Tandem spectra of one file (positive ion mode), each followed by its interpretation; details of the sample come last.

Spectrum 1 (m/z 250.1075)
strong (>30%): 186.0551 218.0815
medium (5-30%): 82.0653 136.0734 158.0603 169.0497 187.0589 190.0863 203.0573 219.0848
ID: Ion C13H16NO4+, likely [M+H]+ of C13H15NO4; structure open. Elutes at 1.1 min.
Peaks: m/z 82.0653 C5H8N+; m/z 158.0603 C10H8NO+ (loss of C3H8O3); m/z 169.0497 C8H9O4+ (loss of C5H7N); m/z 186.0551 C11H8NO2+ (loss of C2H8O2); m/z 190.0863 C11H12NO2+ (loss of C2H4O2); m/z 218.0815 C12H12NO3+ (loss of CH4O)

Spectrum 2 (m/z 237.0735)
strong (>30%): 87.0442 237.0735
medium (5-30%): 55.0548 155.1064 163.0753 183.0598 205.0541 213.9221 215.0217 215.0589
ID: Tentative composition C10H14NaO5+. This scan alone may not settle the call. Elutes at 1.3 min.

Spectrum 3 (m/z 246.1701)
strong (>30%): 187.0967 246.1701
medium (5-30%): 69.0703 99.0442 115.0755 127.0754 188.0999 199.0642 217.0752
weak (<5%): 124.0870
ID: Ion C12H24NO4+, likely [M]+ of C12H24NO4; structure open. Elutes at 1.1 min.
Peaks: m/z 69.0703 C5H9+; m/z 99.0442 C5H7O2+; m/z 115.0755 C6H11O2+; m/z 127.0754 C7H11O2+; m/z 187.0967 C9H15O4+ (loss of C3H9N); m/z 246.1701 C12H24NO4+ precursor
Possible structures for C12H24NO4 [M]+ (probability): 2-(6-carboxyhexanoyloxy)ethyl-trimethylazanium, C[N+](C)(C)CCOC(=O)CCCCCC(=O)O (in silico): 12%; none of these: 88%

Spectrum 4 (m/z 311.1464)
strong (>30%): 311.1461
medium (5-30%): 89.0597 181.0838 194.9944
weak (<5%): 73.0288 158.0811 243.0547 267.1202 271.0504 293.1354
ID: Tentative composition C14H24NaO6+. Elutes at 1.3 min.
Peaks: m/z 73.0288 C3H5O2+; m/z 89.0597 C4H9O2+; m/z 181.0838 C8H14NaO3+; m/z 267.1202 C12H20NaO5+ (loss of C2H4O); m/z 293.1354 C14H22NaO5+ (loss of H2O); m/z 311.1461 C14H24NaO6+ precursor
Possible structures for C14H24O6 [M+Na]+ (probability): oscr#13, CC1OC(OCCCCCC=CC(=O)O)C(O)CC1O: 10%; ascr#13, CC(CCCC=CC(=O)O)OC1OC(C)C(O)CC1O: 6%; CC(C=CCC(=O)O)C(C)OC1OC(C)C(O)CC1O: 4%; CC1OC(OC(C)(C)CCC=CC(=O)O)C(O)CC1O: 4%; none of these: 76%

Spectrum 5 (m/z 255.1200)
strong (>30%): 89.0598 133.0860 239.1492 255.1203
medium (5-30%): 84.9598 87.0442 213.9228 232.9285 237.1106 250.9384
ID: Ion C11H20NaO5+, likely [M+Na]+ of C11H20O5; structure open. This scan alone may not settle the call. Elutes at 1.2 min.
Peaks: m/z 87.0442 C4H7O2+; m/z 89.0598 C4H9O2+; m/z 133.0860 C6H13O3+; m/z 237.1106 C11H18NaO4+ (loss of H2O); m/z 255.1203 C11H20NaO5+ precursor

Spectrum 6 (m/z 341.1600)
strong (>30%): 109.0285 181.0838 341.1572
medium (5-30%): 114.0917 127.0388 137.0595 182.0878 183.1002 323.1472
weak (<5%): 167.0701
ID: No formula scored well. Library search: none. Elutes at 1.2 min.

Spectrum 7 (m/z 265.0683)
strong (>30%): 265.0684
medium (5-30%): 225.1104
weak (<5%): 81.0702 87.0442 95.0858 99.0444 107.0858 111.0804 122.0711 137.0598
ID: Ion C11H14NaO6+, likely [M+Na]+ of C11H14O6; structure open. Class: Organooxygen compounds. Another ion of the same compound would help confirm this. Elutes at 1.3 min.
Peaks: m/z 81.0702 C6H9+; m/z 87.0442 C4H7O2+; m/z 95.0858 C7H11+; m/z 99.0444 C5H7O2+; m/z 107.0858 C8H11+; m/z 111.0804 C7H11O+; m/z 137.0598 C8H9O2+; m/z 265.0684 C11H14NaO6+ precursor

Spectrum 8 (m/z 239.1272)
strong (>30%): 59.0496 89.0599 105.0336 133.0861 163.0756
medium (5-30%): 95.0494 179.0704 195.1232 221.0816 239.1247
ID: Ion C13H19O4+, likely [M+H]+ of C13H18O4; structure open. Class: Benzene and substituted derivatives. This scan alone may not settle the call. Elutes at 1.2 min.
Peaks: m/z 59.0496 C3H7O+; m/z 89.0599 C4H9O2+; m/z 95.0494 C6H7O+; m/z 105.0336 C7H5O+; m/z 133.0861 C6H13O3+; m/z 163.0756 C10H11O2+ (loss of C3H8O2); m/z 179.0704 C10H11O3+ (loss of C3H8O)

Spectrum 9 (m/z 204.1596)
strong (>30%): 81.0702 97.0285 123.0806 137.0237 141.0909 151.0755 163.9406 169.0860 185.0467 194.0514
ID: Composition C10H22NO3+; not identified further. This scan alone may not settle the call. Much of the strong signal is not assigned to this ion. Elutes at 1.2 min.

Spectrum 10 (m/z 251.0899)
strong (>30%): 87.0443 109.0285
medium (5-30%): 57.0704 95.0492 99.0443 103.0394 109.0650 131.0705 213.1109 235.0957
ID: Ion C11H16NaO5+, likely [M+Na]+ of C11H16O5; structure open. This scan alone may not settle the call. Elutes at 1.3 min.
Peaks: m/z 57.0704 C4H9+; m/z 87.0443 C4H7O2+; m/z 95.0492 C6H7O+; m/z 99.0443 C5H7O2+; m/z 103.0394 C4H7O3+; m/z 109.0285 C6H5O2+; m/z 109.0650 C7H9O+; m/z 131.0705 C6H11O3+

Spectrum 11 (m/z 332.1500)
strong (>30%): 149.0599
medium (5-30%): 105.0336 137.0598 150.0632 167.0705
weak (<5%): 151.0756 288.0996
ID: Tentatively Diethylene glycol dibenzoate, O=C(OCCOCCOC(=O)c1ccccc1)c1ccccc1 (C18H18O5, [M+NH4]+). Class: Benzene and substituted derivatives. Elutes at 1.1 min.
Peaks: m/z 105.0336 C7H5O+; m/z 137.0598 C8H9O2+; m/z 149.0599 C9H9O2+; m/z 151.0756 C9H11O2+; m/z 167.0705 C9H11O3+
Possible structures for C18H18O5 [M+NH4]+ (probability): Diethylene glycol dibenzoate, O=C(OCCOCCOC(=O)c1ccccc1)c1ccccc1: 67%; none of these: 33%

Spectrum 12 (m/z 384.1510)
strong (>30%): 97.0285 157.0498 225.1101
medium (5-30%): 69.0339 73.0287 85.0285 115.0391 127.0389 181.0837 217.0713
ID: Ion C14H26NO11+, likely [M+NH4]+ of C14H22O11; structure open. Elutes at 1.2 min.
Peaks: m/z 69.0339 C4H5O+; m/z 73.0287 C3H5O2+; m/z 85.0285 C4H5O2+; m/z 97.0285 C5H5O2+; m/z 115.0391 C5H7O3+; m/z 127.0389 C6H7O3+; m/z 157.0498 C7H9O4+; m/z 217.0713 C9H13O6+

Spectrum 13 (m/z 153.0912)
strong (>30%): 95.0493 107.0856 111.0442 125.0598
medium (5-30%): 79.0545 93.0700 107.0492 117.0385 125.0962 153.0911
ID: Ion C9H13O2+, likely [M+H]+ of C9H12O2; structure open. Elutes at 1.3 min.
Peaks: m/z 79.0545 C6H7+ (loss of C3H6O2); m/z 93.0700 C7H9+ (loss of C2H4O2); m/z 95.0493 C6H7O+ (loss of C3H6O); m/z 107.0492 C7H7O+ (loss of C2H6O); m/z 107.0856 C8H11+ (loss of CH2O2); m/z 111.0442 C6H7O2+ (loss of C3H6); m/z 125.0598 C7H9O2+ (loss of C2H4); m/z 153.0911 C9H13O2+ precursor

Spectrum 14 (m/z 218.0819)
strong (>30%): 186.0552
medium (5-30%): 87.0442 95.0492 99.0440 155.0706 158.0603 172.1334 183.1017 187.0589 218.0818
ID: Ion C12H12NO3+, likely [M+H]+ of C12H11NO3; structure open. Elutes at 1.1 min.
Peaks: m/z 87.0442 C4H7O2+; m/z 95.0492 C6H7O+; m/z 99.0440 C5H7O2+; m/z 158.0603 C10H8NO+ (loss of C2H4O2); m/z 186.0552 C11H8NO2+ (loss of CH4O); m/z 218.0818 C12H12NO3+ precursor

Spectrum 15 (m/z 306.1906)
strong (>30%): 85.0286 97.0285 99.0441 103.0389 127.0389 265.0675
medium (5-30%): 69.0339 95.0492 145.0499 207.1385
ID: Ion C14H28NO6+, likely [M+NH4]+ of C14H24O6; structure open. Elutes at 1.3 min.
Peaks: m/z 69.0339 C4H5O+; m/z 85.0286 C4H5O2+; m/z 95.0492 C6H7O+; m/z 97.0285 C5H5O2+; m/z 99.0441 C5H7O2+; m/z 103.0389 C4H7O3+; m/z 127.0389 C6H7O3+; m/z 145.0499 C6H9O4+; m/z 207.1385 C13H19O2+ (loss of CH9NO4)

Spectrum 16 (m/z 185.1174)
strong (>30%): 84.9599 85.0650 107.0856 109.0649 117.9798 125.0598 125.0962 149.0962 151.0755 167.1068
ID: Ion C10H17O3+, likely [M+H]+ of C10H16O3; structure open. Elutes at 1.2 min.
Peaks: m/z 85.0650 C5H9O+; m/z 107.0856 C8H11+ (loss of C2H6O3); m/z 109.0649 C7H9O+ (loss of C3H8O2); m/z 125.0598 C7H9O2+ (loss of C3H8O); m/z 149.0962 C10H13O+ (loss of 2 H2O); m/z 151.0755 C9H11O2+ (loss of CH6O); m/z 167.1068 C10H15O2+ (loss of H2O)

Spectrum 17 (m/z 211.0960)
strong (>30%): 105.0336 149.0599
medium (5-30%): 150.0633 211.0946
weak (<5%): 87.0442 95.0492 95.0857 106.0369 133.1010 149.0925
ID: [M+H]+ of C11H14O4; a weak lead is 2-(2-Hydroxyethoxy)ethyl benzoate, O=C(OCCOCCO)c1ccccc1 or something close to it. Class: Benzene and substituted derivatives. Elutes at 1.2 min.
Peaks: m/z 87.0442 C4H7O2+; m/z 105.0336 C7H5O+; m/z 149.0599 C9H9O2+ (loss of C2H6O2); m/z 211.0946 C11H15O4+ precursor
Possible structures for C11H14O4 [M+H]+ (probability): 2-(2-Hydroxyethoxy)ethyl benzoate, O=C(OCCOCCO)c1ccccc1: 43%; none of these: 57%

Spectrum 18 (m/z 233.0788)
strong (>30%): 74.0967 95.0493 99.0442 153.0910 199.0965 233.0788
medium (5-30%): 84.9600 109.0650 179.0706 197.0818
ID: Tentative composition C11H14NaO4+. This scan alone may not settle the call. Elutes at 1.2 min.
Peaks: m/z 95.0493 C6H7O+; m/z 99.0442 C5H7O2+; m/z 109.0650 C7H9O+; m/z 153.0910 C9H13O2+ (loss of C2HNaO2); m/z 179.0706 C10H11O3+ (loss of CH3NaO); m/z 197.0818 C10H13O4+ (loss of CHNa); m/z 233.0788 C11H14NaO4+ precursor

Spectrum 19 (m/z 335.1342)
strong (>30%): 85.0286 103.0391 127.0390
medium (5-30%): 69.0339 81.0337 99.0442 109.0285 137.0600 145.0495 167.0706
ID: Ion C14H23O9+, likely [M+H]+ of C14H22O9; structure open. Elutes at 1.2 min.
Peaks: m/z 69.0339 C4H5O+; m/z 81.0337 C5H5O+; m/z 85.0286 C4H5O2+; m/z 99.0442 C5H7O2+; m/z 103.0391 C4H7O3+; m/z 109.0285 C6H5O2+; m/z 127.0390 C6H7O3+; m/z 137.0600 C8H9O2+; m/z 145.0495 C6H9O4+; m/z 167.0706 C9H11O3+

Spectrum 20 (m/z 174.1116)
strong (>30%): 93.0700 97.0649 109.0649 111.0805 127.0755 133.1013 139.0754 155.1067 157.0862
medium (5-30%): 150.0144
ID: Ion C8H16NO3+, likely [M+NH4]+ of C8H12O3; structure open. This scan alone may not settle the call. Elutes at 1.2 min.
Peaks: m/z 93.0700 C7H9+ (loss of CH7NO3); m/z 97.0649 C6H9O+ (loss of C2H7NO2); m/z 109.0649 C7H9O+ (loss of CH7NO2); m/z 111.0805 C7H11O+ (loss of CH5NO2); m/z 127.0755 C7H11O2+ (loss of CH5NO); m/z 139.0754 C8H11O2+ (loss of H2O + NH3); m/z 157.0862 C8H13O3+ (loss of NH3)

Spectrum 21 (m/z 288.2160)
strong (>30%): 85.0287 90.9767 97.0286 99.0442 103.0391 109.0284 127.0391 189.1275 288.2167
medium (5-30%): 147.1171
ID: Fragments with one fitting formula: 103.0391 C4H7O3+, 85.0287 C4H5O2+. No formula scored well. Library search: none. Elutes at 1.3 min.

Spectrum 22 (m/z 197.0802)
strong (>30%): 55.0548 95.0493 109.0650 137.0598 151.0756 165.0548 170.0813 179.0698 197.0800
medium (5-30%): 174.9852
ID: Composition C10H13O4+; not identified further. This scan alone may not settle the call. Elutes at 1.3 min.
Peaks: m/z 55.0548 C4H7+; m/z 95.0493 C6H7O+; m/z 109.0650 C7H9O+ (loss of C3H4O3); m/z 137.0598 C8H9O2+ (loss of C2H4O2); m/z 151.0756 C9H11O2+ (loss of CH2O2); m/z 165.0548 C9H9O3+ (loss of CH4O); m/z 179.0698 C10H11O3+ (loss of H2O); m/z 197.0800 C10H13O4+ precursor
Possible structures for C10H12O4 [M+H]+ (probability): Cantharidin, CC12C(=O)OC(=O)C1(C)C1CCC2O1: 20%; 4Hydroxy3MEthoxyPhenylPropionic acid, COc1cc(CCC(=O)O)ccc1O: 5%; Furanone A, CCCC1=C(C=CC(=O)O)C(=O)CO1: 3%; COc1ccc(CCC(=O)O)cc1O: 3%; none of these: 69%

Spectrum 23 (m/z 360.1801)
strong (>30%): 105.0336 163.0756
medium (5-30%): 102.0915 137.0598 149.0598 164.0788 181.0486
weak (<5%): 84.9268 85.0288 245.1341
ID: Tentatively Di(propylene glycol) dibenzoate, CC(COCC(C)OC(=O)c1ccccc1)OC(=O)c1ccccc1 (C20H22O5, [M+NH4]+). Class: Benzene and substituted derivatives. Elutes at 1.3 min.
Peaks: m/z 105.0336 C7H5O+; m/z 137.0598 C8H9O2+; m/z 149.0598 C9H9O2+; m/z 163.0756 C10H11O2+; m/z 181.0486 C9H9O4+
Possible structures for C20H22O5 [M+NH4]+ (probability): Di(propylene glycol) dibenzoate, CC(COCC(C)OC(=O)c1ccccc1)OC(=O)c1ccccc1: 60%; 2-(2-benzoyloxypropoxy)propyl benzoate, CC(COC(=O)c1ccccc1)OCC(C)OC(=O)c1ccccc1: 14%; 2-(1-benzoyloxypropan-2-yloxy)propyl benzoate, CC(COC(=O)c1ccccc1)OC(C)COC(=O)c1ccccc1: 6%; 3-(3-benzoyloxypropoxy)propyl benzoate, O=C(OCCCOCCCOC(=O)c1ccccc1)c1ccccc1: 4%; none of these: 16%

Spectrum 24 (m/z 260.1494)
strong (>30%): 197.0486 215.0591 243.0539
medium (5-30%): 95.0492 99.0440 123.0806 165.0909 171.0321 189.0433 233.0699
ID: Tentative composition C12H22NO5+. This scan alone may not settle the call. Much of the strong signal is not assigned to this ion. Elutes at 1.3 min.

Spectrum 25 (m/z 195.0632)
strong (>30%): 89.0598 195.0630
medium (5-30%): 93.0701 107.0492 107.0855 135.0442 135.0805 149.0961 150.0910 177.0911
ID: Fragments with one fitting formula: 107.0855 C8H11+, 93.0701 C7H9+, 89.0598 C4H9O2+. No formula scored well. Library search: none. Elutes at 1.3 min.

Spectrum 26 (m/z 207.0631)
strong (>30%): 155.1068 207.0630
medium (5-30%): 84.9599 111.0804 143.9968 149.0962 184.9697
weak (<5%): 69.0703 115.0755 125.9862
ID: Composition C9H12NaO4+; not identified further. Another ion of the same compound would help confirm this. Elutes at 1.1 min.

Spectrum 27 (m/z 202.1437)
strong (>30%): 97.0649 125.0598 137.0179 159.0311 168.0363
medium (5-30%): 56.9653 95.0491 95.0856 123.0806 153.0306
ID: Ion C10H20NO3+, likely [M+NH4]+ of C10H16O3; structure open. Much of the strong signal is not assigned to this ion. Elutes at 1.3 min.

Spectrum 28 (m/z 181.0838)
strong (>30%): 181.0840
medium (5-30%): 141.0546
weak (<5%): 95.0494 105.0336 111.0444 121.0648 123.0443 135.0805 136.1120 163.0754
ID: Tentative composition C8H14NaO3+. Elutes at 1.2 min.

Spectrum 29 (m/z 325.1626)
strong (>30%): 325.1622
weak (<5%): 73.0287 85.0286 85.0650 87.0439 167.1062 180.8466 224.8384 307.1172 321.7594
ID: Tentative composition C15H26NaO6+. This scan alone may not settle the call. Elutes at 1.2 min.
Peaks: m/z 73.0287 C3H5O2+; m/z 85.0286 C4H5O2+; m/z 85.0650 C5H9O+; m/z 87.0439 C4H7O2+; m/z 167.1062 C10H15O2+; m/z 325.1622 C15H26NaO6+ precursor

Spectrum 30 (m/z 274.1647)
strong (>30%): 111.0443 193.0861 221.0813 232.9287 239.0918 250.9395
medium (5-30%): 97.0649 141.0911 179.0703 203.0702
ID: Tentative composition C13H24NO5+. This scan alone may not settle the call. Much of the strong signal is not assigned to this ion. Elutes at 1.2 min.

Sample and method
Sample origin: Homo sapiens
Instrument: Q Exactive
Extract: ethanol-water (9:1)
Method: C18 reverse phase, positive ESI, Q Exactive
Material: arm skin swab
Time: day 6
Keywords: SEED, untargeted metabolomics, fecal
Repository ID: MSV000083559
